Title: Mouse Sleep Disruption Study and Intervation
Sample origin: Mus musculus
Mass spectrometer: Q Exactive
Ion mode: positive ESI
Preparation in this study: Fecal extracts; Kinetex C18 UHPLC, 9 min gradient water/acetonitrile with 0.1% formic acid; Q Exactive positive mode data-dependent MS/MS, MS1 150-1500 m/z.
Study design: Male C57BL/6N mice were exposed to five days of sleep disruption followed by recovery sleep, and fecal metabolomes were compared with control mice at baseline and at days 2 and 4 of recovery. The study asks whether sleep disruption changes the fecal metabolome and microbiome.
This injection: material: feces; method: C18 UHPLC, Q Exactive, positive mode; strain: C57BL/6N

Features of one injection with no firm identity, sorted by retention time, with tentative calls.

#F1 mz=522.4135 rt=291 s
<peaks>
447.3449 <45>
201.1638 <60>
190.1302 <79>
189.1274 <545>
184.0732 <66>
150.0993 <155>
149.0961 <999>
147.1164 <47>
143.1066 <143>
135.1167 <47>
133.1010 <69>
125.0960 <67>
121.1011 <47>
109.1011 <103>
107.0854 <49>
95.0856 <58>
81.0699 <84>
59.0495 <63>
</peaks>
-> Formula candidates: C31H56NO5+, score 0.54. If C31H56NO5+: fragment formulas: 447.3449 C28H47O4+, 201.1638 C15H21+, 189.1274 C13H17O+, 149.0961 C10H13O+, 147.1164 C11H15+, 143.1066 C8H15O2+, 135.1167 C10H15+, 133.1010 C10H13+, 125.0960 C8H13O+, 121.1011 C9H13+, 109.1011 C8H13+, 107.0854 C8H11+, 95.0856 C7H11+, 81.0699 C6H9+, 59.0495 C3H7O+.

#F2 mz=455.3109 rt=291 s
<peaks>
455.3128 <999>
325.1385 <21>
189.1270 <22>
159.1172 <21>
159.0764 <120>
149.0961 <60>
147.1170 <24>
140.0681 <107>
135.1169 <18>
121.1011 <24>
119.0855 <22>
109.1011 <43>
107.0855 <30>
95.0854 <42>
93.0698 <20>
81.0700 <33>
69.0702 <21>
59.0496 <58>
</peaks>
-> By mass alone: 159.1172 C12H15+, 147.1170 C11H15+, 135.1169 C10H15+, 121.1011 C9H13+, 119.0855 C9H11+, 109.1011 C8H13+, 107.0855 C8H11+, 95.0854 C7H11+, 93.0698 C7H9+, 81.0700 C6H9+, 69.0702 C5H9+, 59.0496 C3H7O+.

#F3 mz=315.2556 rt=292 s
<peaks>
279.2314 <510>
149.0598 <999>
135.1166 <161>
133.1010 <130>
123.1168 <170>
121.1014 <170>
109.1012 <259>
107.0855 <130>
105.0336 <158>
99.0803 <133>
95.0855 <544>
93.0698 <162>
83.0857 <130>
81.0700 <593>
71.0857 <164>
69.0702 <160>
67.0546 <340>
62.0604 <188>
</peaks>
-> Composition C18H35O4+; not identified further. Confidence 1.00.
Peaks:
- m/z 67.0546 C5H7+
- m/z 69.0702 C5H9+
- m/z 71.0857 C5H11+
- m/z 81.0700 C6H9+
- m/z 83.0857 C6H11+
- m/z 93.0698 C7H9+
- m/z 95.0855 C7H11+
- m/z 99.0803 C6H11O+
- m/z 105.0336 C7H5O+
- m/z 107.0855 C8H11+
- m/z 109.1012 C8H13+
- m/z 121.1014 C9H13+
- m/z 123.1168 C9H15+
- m/z 133.1010 C10H13+
- m/z 135.1166 C10H15+
- m/z 279.2314 C18H31O2+ (2 H2O lost)

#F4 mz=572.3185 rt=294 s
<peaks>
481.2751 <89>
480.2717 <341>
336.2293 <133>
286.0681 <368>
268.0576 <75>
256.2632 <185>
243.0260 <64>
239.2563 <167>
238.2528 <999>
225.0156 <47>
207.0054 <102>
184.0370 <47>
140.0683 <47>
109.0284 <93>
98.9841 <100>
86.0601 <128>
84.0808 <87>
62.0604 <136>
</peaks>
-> Formula candidates: C30H47NNaO8+, score 0.13. By mass alone: 86.0601 C4H8NO+, 84.0808 C5H10N+, 62.0604 C2H8NO+.

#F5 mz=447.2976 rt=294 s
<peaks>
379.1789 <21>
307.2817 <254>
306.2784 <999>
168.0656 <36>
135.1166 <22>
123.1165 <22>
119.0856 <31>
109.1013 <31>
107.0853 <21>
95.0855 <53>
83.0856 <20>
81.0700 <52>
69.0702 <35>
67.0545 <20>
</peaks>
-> Losses from the precursor: C2H8NO4P to 306.2784. By mass alone: 95.0855 C7H11+, 81.0700 C6H9+.

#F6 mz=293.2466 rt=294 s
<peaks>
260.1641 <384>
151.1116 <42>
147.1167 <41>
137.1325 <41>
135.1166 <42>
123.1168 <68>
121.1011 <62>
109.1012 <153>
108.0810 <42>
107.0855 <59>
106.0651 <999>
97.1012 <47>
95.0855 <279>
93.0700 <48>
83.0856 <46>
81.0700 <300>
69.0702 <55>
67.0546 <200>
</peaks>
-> Best ion formula, uncertain: C19H33O2+. Some main peaks are unassigned, so the spectrum may be mixed.

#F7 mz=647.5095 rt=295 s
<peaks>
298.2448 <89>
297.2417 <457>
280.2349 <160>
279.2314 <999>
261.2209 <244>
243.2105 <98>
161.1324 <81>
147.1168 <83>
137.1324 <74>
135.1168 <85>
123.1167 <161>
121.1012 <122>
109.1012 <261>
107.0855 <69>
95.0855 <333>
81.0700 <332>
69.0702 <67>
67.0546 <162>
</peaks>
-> Best ion formula, uncertain: C36H71O9+. Another ion of the same compound would help confirm this. Confidence 0.73.
Peaks:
- m/z 67.0546 C5H7+
- m/z 69.0702 C5H9+
- m/z 81.0700 C6H9+
- m/z 95.0855 C7H11+
- m/z 107.0855 C8H11+
- m/z 109.1012 C8H13+
- m/z 121.1012 C9H13+
- m/z 123.1167 C9H15+
- m/z 135.1168 C10H15+
- m/z 137.1324 C10H17+
- m/z 147.1168 C11H15+
- m/z 161.1324 C12H17+
- m/z 243.2105 C18H27+
- m/z 261.2209 C18H29O+
- m/z 279.2314 C18H31O2+
- m/z 297.2417 C18H33O3+

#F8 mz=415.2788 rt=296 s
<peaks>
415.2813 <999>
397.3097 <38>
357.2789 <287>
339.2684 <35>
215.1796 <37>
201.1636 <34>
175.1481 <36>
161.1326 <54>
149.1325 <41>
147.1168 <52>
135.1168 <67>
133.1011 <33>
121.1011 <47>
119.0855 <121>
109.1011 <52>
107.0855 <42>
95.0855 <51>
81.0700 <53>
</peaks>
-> Likely ChenoDeoxyCholic acid, CC(CCC(=O)O)C1CCC2C3C(O)CC4CC(O)CCC4(C)C3CCC12C or a close isomer (C24H40O4, [M+Na]+). Likely class: Steroids and steroid derivatives. Confidence 0.85.
Candidates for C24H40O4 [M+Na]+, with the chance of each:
- Deoxycholic acid, CC(CCC(=O)O)C1CCC2C3CCC4CC(O)CCC4(C)C3CC(O)C12C: 30%
- CC(CCC(=O)O)C1CCC2C3CCC4CC(O)CCC4(C)C3C(O)CC12C: 7%
- ChenoDeoxyCholic acid, CC(CCC(=O)O)C1CCC2C3C(O)CC4CC(O)CCC4(C)C3CCC12C: 7%
- none of these: 56%
Peaks:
- m/z 81.0700 C6H9+
- m/z 95.0855 C7H11+
- m/z 107.0855 C8H11+
- m/z 109.1011 C8H13+
- m/z 119.0855 C9H11+
- m/z 121.1011 C9H13+
- m/z 133.1011 C10H13+
- m/z 135.1168 C10H15+
- m/z 147.1168 C11H15+
- m/z 149.1325 C11H17+
- m/z 161.1326 C12H17+
- m/z 175.1481 C13H19+
- m/z 201.1636 C15H21+
- m/z 215.1796 C16H23+
- m/z 415.2813 C24H40NaO4+ (precursor)

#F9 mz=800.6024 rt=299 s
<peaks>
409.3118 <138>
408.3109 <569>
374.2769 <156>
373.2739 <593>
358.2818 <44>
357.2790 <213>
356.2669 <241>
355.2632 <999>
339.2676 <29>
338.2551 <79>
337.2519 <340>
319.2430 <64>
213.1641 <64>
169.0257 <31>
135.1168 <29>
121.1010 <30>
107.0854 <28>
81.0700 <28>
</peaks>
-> Best ion formula, uncertain: C48H82NO8+. Another ion of the same compound would help confirm this. Confidence 0.77.
Peaks:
- m/z 213.1641 C16H21+
- m/z 319.2430 C24H31+
- m/z 337.2519 C24H33O+
- m/z 355.2632 C24H35O2+
- m/z 357.2790 C24H37O2+
- m/z 373.2739 C24H37O3+
- m/z 408.3109 C24H42NO4+

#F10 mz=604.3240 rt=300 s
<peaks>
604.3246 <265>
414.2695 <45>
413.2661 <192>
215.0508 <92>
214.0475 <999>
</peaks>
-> Best ion formula, uncertain: C34H47NNaO7+. Confidence 0.64.
Candidates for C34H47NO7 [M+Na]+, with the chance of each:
- CC(CCC(=O)O)C1CCC2C3C(O)CC4CC(OC(=O)CC5C(=O)Nc6ccccc65)CCC4(C)C3CC(O)C12C (in silico): 23%
- none of these: 77%
Peaks:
- m/z 214.0475 C10H9NNaO3+
- m/z 604.3246 C34H47NNaO7+ (precursor)

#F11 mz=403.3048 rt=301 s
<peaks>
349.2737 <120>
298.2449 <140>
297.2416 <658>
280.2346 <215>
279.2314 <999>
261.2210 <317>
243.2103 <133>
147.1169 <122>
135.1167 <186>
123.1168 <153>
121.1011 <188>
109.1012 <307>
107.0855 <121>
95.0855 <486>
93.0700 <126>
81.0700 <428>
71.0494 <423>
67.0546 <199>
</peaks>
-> C22H43O6+; most likely C22H42O6 as [M+H]+. No structure assigned. Confidence 0.81.
Peaks:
- m/z 67.0546 C5H7+
- m/z 71.0494 C4H7O+
- m/z 81.0700 C6H9+
- m/z 93.0700 C7H9+
- m/z 95.0855 C7H11+
- m/z 107.0855 C8H11+
- m/z 109.1012 C8H13+
- m/z 121.1011 C9H13+
- m/z 123.1168 C9H15+
- m/z 135.1167 C10H15+
- m/z 147.1169 C11H15+
- m/z 297.2416 C18H33O3+
- m/z 349.2737 C22H37O3+ (3 H2O lost)

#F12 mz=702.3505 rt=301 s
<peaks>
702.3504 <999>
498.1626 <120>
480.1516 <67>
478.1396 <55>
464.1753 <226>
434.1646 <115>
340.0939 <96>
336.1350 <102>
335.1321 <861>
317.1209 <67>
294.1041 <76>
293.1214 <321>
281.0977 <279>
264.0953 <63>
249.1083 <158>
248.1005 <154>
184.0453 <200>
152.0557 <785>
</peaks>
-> C33H53N5NaO8S+; most likely C33H53N5O8S as [M+Na]+. No structure assigned. Confidence 0.76.

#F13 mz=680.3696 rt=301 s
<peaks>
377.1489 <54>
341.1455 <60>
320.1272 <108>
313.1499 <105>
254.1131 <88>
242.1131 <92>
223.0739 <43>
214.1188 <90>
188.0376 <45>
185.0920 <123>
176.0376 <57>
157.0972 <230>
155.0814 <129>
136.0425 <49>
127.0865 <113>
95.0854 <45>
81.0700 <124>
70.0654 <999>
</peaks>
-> C33H54N5O8S+; most likely C33H53N5O8S as [M+H]+. No structure assigned. Another ion of the same compound would help confirm this. Confidence 0.71.
Peaks:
- m/z 70.0654 C4H8N+
- m/z 81.0700 C6H9+
- m/z 95.0854 C7H11+
- m/z 127.0865 C6H11N2O+
- m/z 136.0425 C4H10NO2S+
- m/z 155.0814 C7H11N2O2+
- m/z 157.0972 C7H13N2O2+
- m/z 176.0376 C6H10NO3S+
- m/z 185.0920 C8H13N2O3+
- m/z 188.0376 C7H10NO3S+
- m/z 214.1188 C9H16N3O3+
- m/z 242.1131 C10H16N3O4+
- m/z 254.1131 C11H16N3O4+
- m/z 377.1489 C14H25N4O6S+

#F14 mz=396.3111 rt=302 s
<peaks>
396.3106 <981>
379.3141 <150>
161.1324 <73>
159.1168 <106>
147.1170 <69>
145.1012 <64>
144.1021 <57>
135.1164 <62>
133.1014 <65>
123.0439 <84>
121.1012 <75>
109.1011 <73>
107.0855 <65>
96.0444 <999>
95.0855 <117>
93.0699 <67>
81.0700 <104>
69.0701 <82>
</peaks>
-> Composition C23H42NO4+; not identified further. A better scan would help confirm this. Confidence 0.91.
Peaks:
- m/z 69.0701 C5H9+
- m/z 81.0700 C6H9+
- m/z 93.0699 C7H9+
- m/z 95.0855 C7H11+
- m/z 96.0444 C5H6NO+
- m/z 107.0855 C8H11+
- m/z 109.1011 C8H13+
- m/z 121.1012 C9H13+
- m/z 123.0439 C7H7O2+
- m/z 133.1014 C10H13+
- m/z 135.1164 C10H15+
- m/z 144.1021 C7H14NO2+
- m/z 145.1012 C11H13+
- m/z 147.1170 C11H15+
- m/z 159.1168 C12H15+
- m/z 161.1324 C12H17+
- m/z 396.3106 C23H42NO4+ (precursor)

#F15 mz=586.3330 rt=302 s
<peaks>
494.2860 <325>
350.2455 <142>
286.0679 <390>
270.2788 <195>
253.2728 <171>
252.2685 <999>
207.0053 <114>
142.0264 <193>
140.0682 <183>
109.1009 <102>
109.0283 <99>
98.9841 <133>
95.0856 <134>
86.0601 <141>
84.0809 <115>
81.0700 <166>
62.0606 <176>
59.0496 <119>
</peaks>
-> Best ion formula, uncertain: C26H53NO11P+. A better scan would help confirm this. Confidence 0.66.
Peaks:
- m/z 59.0496 C3H7O+
- m/z 62.0606 C2H8NO+
- m/z 81.0700 C6H9+
- m/z 84.0809 C5H10N+
- m/z 86.0601 C4H8NO+
- m/z 95.0856 C7H11+
- m/z 98.9841 H4O4P+
- m/z 109.0283 C6H5O2+
- m/z 109.1009 C8H13+
- m/z 142.0264 C2H9NO4P+
- m/z 207.0053 C6H8O6P+
- m/z 252.2685 C17H34N+
- m/z 270.2788 C17H36NO+
- m/z 286.0679 C8H17NO8P+
- m/z 350.2455 C17H37NO4P+
- m/z 494.2860 C23H45NO8P+ (C3H8O3 lost)

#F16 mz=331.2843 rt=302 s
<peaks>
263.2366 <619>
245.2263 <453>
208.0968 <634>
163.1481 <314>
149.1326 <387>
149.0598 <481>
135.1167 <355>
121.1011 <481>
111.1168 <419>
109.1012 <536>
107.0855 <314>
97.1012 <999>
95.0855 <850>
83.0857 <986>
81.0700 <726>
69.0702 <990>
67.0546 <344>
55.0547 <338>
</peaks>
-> Tentatively methyl 10,18-dihydroxyoctadecanoate, COC(=O)CCCCCCCCC(O)CCCCCCCCO or a related isomer (C19H38O4, [M+H]+). Confidence 0.51.
Candidates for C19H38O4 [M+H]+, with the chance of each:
- methyl 9,18-dihydroxyoctadecanoate, COC(=O)CCCCCCCC(O)CCCCCCCCCO: 18%
- methyl 10,18-dihydroxyoctadecanoate, COC(=O)CCCCCCCCC(O)CCCCCCCCO: 16%
- methyl 9,10-dihydroxyoctadecanoate, CCCCCCCCC(O)C(O)CCCCCCCC(=O)OC: 4%
- none of these: 62%
Peaks:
- m/z 55.0547 C4H7+
- m/z 67.0546 C5H7+
- m/z 69.0702 C5H9+
- m/z 81.0700 C6H9+
- m/z 83.0857 C6H11+
- m/z 95.0855 C7H11+
- m/z 97.1012 C7H13+
- m/z 107.0855 C8H11+
- m/z 109.1012 C8H13+
- m/z 111.1168 C8H15+
- m/z 121.1011 C9H13+
- m/z 135.1167 C10H15+
- m/z 149.1326 C11H17+
- m/z 163.1481 C12H19+
- m/z 245.2263 C18H29+ (CH10O4 lost)
- m/z 263.2366 C18H31O+ (CH8O3 lost)

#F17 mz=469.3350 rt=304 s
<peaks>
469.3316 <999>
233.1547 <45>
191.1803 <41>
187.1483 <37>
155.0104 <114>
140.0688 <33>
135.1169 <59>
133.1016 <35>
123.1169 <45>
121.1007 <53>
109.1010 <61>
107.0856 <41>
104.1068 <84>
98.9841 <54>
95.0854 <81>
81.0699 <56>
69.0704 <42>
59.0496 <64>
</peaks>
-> By mass alone: 135.1169 C10H15+, 133.1016 C10H13+, 123.1169 C9H15+, 121.1007 C9H13+, 109.1010 C8H13+, 107.0856 C8H11+, 104.1068 C5H14NO+, 95.0854 C7H11+, 81.0699 C6H9+, 69.0704 C5H9+, 59.0496 C3H7O+. Often a marker: 104.1068 (choline); isomers are possible.

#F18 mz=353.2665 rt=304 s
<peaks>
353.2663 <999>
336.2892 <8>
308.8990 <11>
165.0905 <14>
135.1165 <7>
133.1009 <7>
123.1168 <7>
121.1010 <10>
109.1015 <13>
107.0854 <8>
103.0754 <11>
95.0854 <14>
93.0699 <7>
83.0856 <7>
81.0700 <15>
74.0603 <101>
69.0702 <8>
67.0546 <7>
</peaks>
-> Best ion formula, uncertain: C19H38NaO4+.

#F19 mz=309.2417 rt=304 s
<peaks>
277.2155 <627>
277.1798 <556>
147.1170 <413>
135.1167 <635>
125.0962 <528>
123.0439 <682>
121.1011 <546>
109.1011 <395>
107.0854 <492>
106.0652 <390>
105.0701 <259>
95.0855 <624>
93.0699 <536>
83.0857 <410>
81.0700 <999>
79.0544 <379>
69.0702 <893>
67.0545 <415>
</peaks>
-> Tentatively the lipid FA 18:3;O methyl ester (C19H32O3, [M+H]+). Confidence 0.61.
Peaks:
- m/z 67.0545 C5H7+
- m/z 69.0702 C5H9+
- m/z 79.0544 C6H7+
- m/z 81.0700 C6H9+
- m/z 83.0857 C6H11+
- m/z 93.0699 C7H9+
- m/z 95.0855 C7H11+
- m/z 105.0701 C8H9+
- m/z 107.0854 C8H11+
- m/z 109.1011 C8H13+
- m/z 121.1011 C9H13+
- m/z 123.0439 C7H7O2+
- m/z 125.0962 C8H13O+
- m/z 135.1167 C10H15+
- m/z 147.1170 C11H15+
- m/z 277.2155 C18H29O2+ (CH4O lost)

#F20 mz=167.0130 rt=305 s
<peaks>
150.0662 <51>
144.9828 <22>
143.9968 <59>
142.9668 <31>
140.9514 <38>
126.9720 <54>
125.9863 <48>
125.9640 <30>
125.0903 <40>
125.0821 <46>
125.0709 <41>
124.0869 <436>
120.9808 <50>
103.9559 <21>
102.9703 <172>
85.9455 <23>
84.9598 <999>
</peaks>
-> Reads as inorganic or metal-containing ion. Confidence 0.80.

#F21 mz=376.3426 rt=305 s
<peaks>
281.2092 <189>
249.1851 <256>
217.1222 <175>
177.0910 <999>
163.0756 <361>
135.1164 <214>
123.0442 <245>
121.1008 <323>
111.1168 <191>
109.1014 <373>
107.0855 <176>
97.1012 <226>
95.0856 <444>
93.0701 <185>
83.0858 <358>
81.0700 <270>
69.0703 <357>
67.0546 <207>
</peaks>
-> C21H46NO4+; most likely C21H42O4 as [M+NH4]+. No structure assigned. A better scan would help confirm this. Confidence 0.85.
Peaks:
- m/z 67.0546 C5H7+
- m/z 69.0703 C5H9+
- m/z 81.0700 C6H9+
- m/z 83.0858 C6H11+
- m/z 93.0701 C7H9+
- m/z 95.0856 C7H11+
- m/z 97.1012 C7H13+
- m/z 107.0855 C8H11+
- m/z 109.1014 C8H13+
- m/z 111.1168 C8H15+
- m/z 121.1008 C9H13+
- m/z 135.1164 C10H15+

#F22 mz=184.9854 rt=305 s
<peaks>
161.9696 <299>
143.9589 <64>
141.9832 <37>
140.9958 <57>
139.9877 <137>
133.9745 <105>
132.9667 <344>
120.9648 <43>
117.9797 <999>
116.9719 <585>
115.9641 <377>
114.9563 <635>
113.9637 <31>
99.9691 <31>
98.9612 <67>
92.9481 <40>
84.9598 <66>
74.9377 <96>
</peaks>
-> Reads as inorganic or metal-containing ion. Confidence 0.80.

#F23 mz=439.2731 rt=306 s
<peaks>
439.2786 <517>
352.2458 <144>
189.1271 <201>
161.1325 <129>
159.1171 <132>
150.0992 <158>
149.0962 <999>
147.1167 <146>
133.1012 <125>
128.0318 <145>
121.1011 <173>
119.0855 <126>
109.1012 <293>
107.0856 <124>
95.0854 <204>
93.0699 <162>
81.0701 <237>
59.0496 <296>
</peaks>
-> By mass alone: 161.1325 C12H17+, 159.1171 C12H15+, 147.1167 C11H15+, 133.1012 C10H13+, 121.1011 C9H13+, 119.0855 C9H11+, 109.1012 C8H13+, 107.0856 C8H11+, 95.0854 C7H11+, 93.0699 C7H9+, 81.0701 C6H9+, 59.0496 C3H7O+.

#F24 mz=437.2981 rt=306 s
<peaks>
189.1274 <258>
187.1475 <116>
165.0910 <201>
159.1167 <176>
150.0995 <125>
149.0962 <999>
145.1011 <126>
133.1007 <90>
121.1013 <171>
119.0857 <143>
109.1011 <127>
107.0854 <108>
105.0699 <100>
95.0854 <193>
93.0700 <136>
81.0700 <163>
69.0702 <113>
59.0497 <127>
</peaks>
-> C27H42NaO3+; most likely C27H42O3 as [M+Na]+. No structure assigned. Confidence 0.77.
Peaks:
- m/z 59.0497 C3H7O+
- m/z 69.0702 C5H9+
- m/z 81.0700 C6H9+
- m/z 93.0700 C7H9+
- m/z 95.0854 C7H11+
- m/z 105.0699 C8H9+
- m/z 107.0854 C8H11+
- m/z 109.1011 C8H13+
- m/z 119.0857 C9H11+
- m/z 121.1013 C9H13+
- m/z 133.1007 C10H13+
- m/z 145.1011 C11H13+
- m/z 149.0962 C10H13O+
- m/z 159.1167 C12H15+
- m/z 165.0910 C10H13O2+
- m/z 187.1475 C14H19+
- m/z 189.1274 C13H17O+

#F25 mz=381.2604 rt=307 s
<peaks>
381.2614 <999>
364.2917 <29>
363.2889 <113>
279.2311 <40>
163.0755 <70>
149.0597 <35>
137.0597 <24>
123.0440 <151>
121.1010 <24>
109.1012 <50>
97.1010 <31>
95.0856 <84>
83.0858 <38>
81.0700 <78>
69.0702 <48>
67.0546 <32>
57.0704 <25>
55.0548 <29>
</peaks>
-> Best ion formula, uncertain: C20H38NaO5+. Another ion of the same compound would help confirm this. Confidence 0.78.
Peaks:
- m/z 55.0548 C4H7+
- m/z 57.0704 C4H9+
- m/z 67.0546 C5H7+
- m/z 69.0702 C5H9+
- m/z 81.0700 C6H9+
- m/z 83.0858 C6H11+
- m/z 95.0856 C7H11+
- m/z 97.1010 C7H13+
- m/z 109.1012 C8H13+
- m/z 121.1010 C9H13+
- m/z 123.0440 C7H7O2+
- m/z 137.0597 C8H9O2+
- m/z 149.0597 C9H9O2+
- m/z 163.0755 C10H11O2+
- m/z 381.2614 C20H38NaO5+ (precursor)
